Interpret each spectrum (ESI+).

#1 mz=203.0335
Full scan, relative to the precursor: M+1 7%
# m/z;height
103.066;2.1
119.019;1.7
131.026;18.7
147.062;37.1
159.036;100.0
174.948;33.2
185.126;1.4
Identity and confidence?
Tentative composition C11H7O4+. May be an in-source fragment. Some main peaks are unassigned, so the spectrum may be mixed. It comes off at 75.8 min. Collision energy 35.

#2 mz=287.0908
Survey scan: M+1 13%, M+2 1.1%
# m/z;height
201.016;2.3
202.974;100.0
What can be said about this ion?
Tentative composition C16H15O5+. This scan alone may not settle the call. Some main peaks are unassigned, so the spectrum may be mixed. It comes off at 75.8 min. Collision energy 35.

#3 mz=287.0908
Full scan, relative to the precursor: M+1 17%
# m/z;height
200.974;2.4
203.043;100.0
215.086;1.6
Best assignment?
Tentative composition C16H15O5+. This scan alone may not settle the call. Some main peaks are unassigned, so the spectrum may be mixed. It comes off at 76.3 min. Collision energy 35.

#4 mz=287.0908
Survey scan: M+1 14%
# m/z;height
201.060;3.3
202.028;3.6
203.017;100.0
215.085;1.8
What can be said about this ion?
Tentative composition C16H15O5+. This scan alone may not settle the call. Some main peaks are unassigned, so the spectrum may be mixed. It comes off at 76.3 min. Collision energy 35.

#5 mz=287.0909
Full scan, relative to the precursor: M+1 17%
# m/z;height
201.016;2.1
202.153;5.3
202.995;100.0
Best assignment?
Tentative composition C16H15O5+. This scan alone may not settle the call. It comes off at 75.9 min. Collision energy 35.

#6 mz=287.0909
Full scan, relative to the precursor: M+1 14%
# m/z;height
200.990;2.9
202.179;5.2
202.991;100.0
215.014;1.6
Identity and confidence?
Tentative composition C16H15O5+. This scan alone may not settle the call. Some main peaks are unassigned, so the spectrum may be mixed. It comes off at 76.5 min. Collision energy 35.

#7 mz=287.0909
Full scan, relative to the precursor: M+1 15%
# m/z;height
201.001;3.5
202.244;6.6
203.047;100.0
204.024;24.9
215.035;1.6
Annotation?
Tentative composition C16H15O5+. This scan alone may not settle the call. It comes off at 76.5 min. Collision energy 35.

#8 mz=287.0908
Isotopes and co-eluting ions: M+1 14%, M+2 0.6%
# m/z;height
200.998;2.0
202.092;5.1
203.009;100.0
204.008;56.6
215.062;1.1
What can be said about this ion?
Tentative composition C16H15O5+. This scan alone may not settle the call. Some main peaks are unassigned, so the spectrum may be mixed. It comes off at 75.7 min. Collision energy 35.

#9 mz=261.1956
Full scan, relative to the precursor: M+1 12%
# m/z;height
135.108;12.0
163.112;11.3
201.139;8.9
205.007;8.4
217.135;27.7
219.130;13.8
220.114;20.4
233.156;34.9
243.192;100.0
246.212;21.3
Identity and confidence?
Formula: undetermined. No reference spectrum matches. It comes off at 76.3 min. Collision energy 35.

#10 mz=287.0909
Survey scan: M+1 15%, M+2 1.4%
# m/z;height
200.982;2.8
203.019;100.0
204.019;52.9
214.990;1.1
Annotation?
Tentative composition C16H15O5+. This scan alone may not settle the call. Some main peaks are unassigned, so the spectrum may be mixed. It comes off at 75.9 min. Collision energy 35.

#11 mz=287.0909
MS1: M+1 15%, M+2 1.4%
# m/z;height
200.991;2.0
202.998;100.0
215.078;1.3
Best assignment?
Tentative composition C16H15O5+. This scan alone may not settle the call. It comes off at 75.9 min. Collision energy 35.
Chance of each structure for C16H14O5 [M+H]+: Oxypeucedanin, CC1(C)OC1COc1c2ccoc2cc2oc(=O)ccc12 (0.21); Pabulenol, C=C(C)C(O)COc1c2ccoc2cc2oc(=O)ccc12 (0.03); other (0.76)

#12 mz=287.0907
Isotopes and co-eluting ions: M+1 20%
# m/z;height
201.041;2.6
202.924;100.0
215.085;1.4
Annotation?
Tentative composition C16H15O5+. This scan alone may not settle the call. Some main peaks are unassigned, so the spectrum may be mixed. It comes off at 76.3 min. Collision energy 35.

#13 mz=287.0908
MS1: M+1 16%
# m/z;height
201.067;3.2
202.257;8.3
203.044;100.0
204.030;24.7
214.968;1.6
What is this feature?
Tentative composition C16H15O5+. This scan alone may not settle the call. Some main peaks are unassigned, so the spectrum may be mixed. It comes off at 76.4 min. Collision energy 35.

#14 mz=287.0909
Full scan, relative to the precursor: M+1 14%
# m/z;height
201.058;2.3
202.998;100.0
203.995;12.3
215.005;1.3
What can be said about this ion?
Tentative composition C16H15O5+. This scan alone may not settle the call. It comes off at 76.5 min. Collision energy 35.
Chance of each structure for C16H14O5 [M+H]+: Oxypeucedanin, CC1(C)OC1COc1c2ccoc2cc2oc(=O)ccc12 (0.16); other (0.84)

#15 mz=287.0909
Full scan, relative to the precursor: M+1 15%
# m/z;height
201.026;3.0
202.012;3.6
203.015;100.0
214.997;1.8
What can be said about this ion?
Tentative composition C16H15O5+. This scan alone may not settle the call. Some main peaks are unassigned, so the spectrum may be mixed. It comes off at 76.5 min. Collision energy 35.

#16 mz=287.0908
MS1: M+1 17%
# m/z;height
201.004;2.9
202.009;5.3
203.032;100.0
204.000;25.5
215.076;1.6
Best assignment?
Tentative composition C16H15O5+. This scan alone may not settle the call. Some main peaks are unassigned, so the spectrum may be mixed. It comes off at 76.4 min. Collision energy 35.

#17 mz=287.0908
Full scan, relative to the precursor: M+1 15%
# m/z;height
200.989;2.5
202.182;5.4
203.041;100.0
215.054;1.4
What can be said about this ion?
Tentative composition C16H15O5+. This scan alone may not settle the call. Some main peaks are unassigned, so the spectrum may be mixed. It comes off at 76.4 min. Collision energy 35.

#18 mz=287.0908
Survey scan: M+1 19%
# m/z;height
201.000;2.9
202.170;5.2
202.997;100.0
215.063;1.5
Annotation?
Tentative composition C16H15O5+. This scan alone may not settle the call. It comes off at 76.3 min. Collision energy 35.
Chance of each structure for C16H14O5 [M+H]+: Oxypeucedanin, CC1(C)OC1COc1c2ccoc2cc2oc(=O)ccc12 (0.16); other (0.84)

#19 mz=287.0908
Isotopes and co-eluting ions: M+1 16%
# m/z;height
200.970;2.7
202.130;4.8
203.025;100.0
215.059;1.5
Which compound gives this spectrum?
Tentative composition C16H15O5+. This scan alone may not settle the call. Some main peaks are unassigned, so the spectrum may be mixed. It comes off at 76.4 min. Collision energy 35.

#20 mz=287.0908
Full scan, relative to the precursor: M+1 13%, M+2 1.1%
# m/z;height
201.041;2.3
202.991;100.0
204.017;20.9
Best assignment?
Tentative composition C16H15O5+. This scan alone may not settle the call. Some main peaks are unassigned, so the spectrum may be mixed. It comes off at 75.8 min. Collision energy 35.

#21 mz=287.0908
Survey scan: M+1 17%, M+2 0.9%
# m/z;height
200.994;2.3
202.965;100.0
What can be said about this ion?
Tentative composition C16H15O5+. This scan alone may not settle the call. Some main peaks are unassigned, so the spectrum may be mixed. It comes off at 75.8 min. Collision energy 35.

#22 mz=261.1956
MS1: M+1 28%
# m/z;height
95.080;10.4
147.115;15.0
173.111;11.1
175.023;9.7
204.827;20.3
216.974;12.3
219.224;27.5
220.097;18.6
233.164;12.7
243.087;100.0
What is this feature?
Mass differences fit C2H4 to 233.164. Formula: undetermined. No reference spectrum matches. It comes off at 76.3 min. Collision energy 35.

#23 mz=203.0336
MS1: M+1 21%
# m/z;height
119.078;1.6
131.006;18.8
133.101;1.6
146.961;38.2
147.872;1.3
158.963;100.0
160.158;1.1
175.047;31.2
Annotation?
Reads as inorganic or metal-containing ion. It comes off at 75.8 min. Collision energy 35.

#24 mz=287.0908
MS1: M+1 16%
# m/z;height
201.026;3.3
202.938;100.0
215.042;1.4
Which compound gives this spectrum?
Tentative composition C16H15O5+. This scan alone may not settle the call. Some main peaks are unassigned, so the spectrum may be mixed. It comes off at 76.4 min. Collision energy 35.

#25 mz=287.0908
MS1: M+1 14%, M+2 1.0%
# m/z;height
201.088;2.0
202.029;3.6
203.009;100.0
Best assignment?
Tentative composition C16H15O5+. This scan alone may not settle the call. Some main peaks are unassigned, so the spectrum may be mixed. It comes off at 75.8 min. Collision energy 35.

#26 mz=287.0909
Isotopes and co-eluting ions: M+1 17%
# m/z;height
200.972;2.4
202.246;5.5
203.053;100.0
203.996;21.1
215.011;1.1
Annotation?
Tentative composition C16H15O5+. This scan alone may not settle the call. Some main peaks are unassigned, so the spectrum may be mixed. It comes off at 75.9 min. Collision energy 35.

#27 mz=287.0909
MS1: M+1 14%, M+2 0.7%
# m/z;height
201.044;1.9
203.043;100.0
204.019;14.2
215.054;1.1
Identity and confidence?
Tentative composition C16H15O5+. This scan alone may not settle the call. Some main peaks are unassigned, so the spectrum may be mixed. It comes off at 75.9 min. Collision energy 35.

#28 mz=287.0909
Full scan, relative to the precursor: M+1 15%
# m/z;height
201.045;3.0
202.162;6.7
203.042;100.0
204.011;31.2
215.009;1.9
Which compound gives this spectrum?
Tentative composition C16H15O5+. This scan alone may not settle the call. Some main peaks are unassigned, so the spectrum may be mixed. It comes off at 76.5 min. Collision energy 35.

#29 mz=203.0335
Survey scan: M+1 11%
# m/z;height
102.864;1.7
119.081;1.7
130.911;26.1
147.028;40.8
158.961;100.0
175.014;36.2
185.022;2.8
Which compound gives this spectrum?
Reads as inorganic or metal-containing ion. This scan alone may not settle the call. It comes off at 75.8 min. Collision energy 35.

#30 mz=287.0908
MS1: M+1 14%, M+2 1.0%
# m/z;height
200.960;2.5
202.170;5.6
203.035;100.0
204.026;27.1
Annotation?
Tentative composition C16H15O5+. This scan alone may not settle the call. It comes off at 75.8 min. Collision energy 35.

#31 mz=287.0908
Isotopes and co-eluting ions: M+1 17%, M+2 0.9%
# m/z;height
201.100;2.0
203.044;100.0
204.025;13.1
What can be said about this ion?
Tentative composition C16H15O5+. This scan alone may not settle the call. Some main peaks are unassigned, so the spectrum may be mixed. It comes off at 75.8 min. Collision energy 35.

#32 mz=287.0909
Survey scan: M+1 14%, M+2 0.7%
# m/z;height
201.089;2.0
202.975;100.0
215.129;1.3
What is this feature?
Tentative composition C16H15O5+. This scan alone may not settle the call. Some main peaks are unassigned, so the spectrum may be mixed. It comes off at 75.8 min. Collision energy 35.

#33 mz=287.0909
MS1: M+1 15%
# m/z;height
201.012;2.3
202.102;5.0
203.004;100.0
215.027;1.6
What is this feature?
Tentative composition C16H15O5+. This scan alone may not settle the call. Some main peaks are unassigned, so the spectrum may be mixed. It comes off at 76.5 min. Collision energy 35.

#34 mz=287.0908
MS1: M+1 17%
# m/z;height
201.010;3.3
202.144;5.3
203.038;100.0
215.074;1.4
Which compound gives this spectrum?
Tentative composition C16H15O5+. This scan alone may not settle the call. Some main peaks are unassigned, so the spectrum may be mixed. It comes off at 76.4 min. Collision energy 35.

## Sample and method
Listed for the study as a whole: Petroselinum crispum, blank sample
Acquired on: LTQ-FT (Thermo Fisher Scientific)
Sample metadata: treatment: cultivation shelf grown; tissue: shoot; cultivar: Paramount; organism: Petroselinum crispum
Study: LC-MS analysis of parsley
